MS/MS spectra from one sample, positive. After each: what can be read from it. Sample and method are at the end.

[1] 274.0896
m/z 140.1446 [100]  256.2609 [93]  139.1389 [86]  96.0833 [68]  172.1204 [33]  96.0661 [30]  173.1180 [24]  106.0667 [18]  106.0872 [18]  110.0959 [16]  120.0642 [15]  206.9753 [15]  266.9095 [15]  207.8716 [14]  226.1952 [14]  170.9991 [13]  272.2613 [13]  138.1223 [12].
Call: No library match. No formula scored well. By mass alone: 106.0872 C4H12NO2+. Observed at 5.6 min.

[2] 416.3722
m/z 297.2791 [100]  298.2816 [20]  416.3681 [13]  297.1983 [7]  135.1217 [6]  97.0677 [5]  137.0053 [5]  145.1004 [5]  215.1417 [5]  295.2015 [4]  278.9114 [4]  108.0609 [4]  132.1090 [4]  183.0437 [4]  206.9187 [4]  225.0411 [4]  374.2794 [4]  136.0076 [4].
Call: Ion formula probably C24H50NO4+. This scan alone may not settle the call. Observed at 6.5 min.
Assigned peaks: 145.1004 = C11H13+; 297.2791 = C19H37O2+

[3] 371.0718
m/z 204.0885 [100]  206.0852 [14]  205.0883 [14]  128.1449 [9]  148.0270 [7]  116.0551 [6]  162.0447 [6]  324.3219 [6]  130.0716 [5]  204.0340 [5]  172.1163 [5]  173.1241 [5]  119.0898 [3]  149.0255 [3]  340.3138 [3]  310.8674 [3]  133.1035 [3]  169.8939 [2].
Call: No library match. Candidate ion formulas, none certain: C15H19N2O5S2+ (score 0.20, explains 71%). By mass alone: 128.1449 C8H18N+. Observed at 7.5 min.

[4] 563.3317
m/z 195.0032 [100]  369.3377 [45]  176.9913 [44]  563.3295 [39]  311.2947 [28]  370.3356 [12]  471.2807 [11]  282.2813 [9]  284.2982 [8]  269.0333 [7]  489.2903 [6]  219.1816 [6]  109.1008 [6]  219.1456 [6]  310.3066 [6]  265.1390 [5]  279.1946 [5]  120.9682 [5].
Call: A weak lead: LPG 20:0, C26H53O9P, [M+Na]+. Observed at 7.5 min.
Assigned peaks: 109.1008 = C8H13+; 120.9682 = C2H2O4P+; 176.9913 = C3H7NaO5P+; 195.0032 = C3H9NaO6P+; 311.2947 = C20H39O2+; 369.3377 = C23H45O3+; 563.3295 = C26H53NaO9P+ precursor

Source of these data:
Source: Bacillus subtilis
Mass spectrometer: maXis
Study design: Bacillus subtilis EA-CB0015 morphotype strains (ML, S, T, and the combined MLDT) were compared with the wild type. Intracellular and extracellular methanol-water extracts were profiled by LC-MS/MS to see how metabolite profiles differ between morphotypes.
Genotype: morphotype ML
Strain: EA-CB0015
Data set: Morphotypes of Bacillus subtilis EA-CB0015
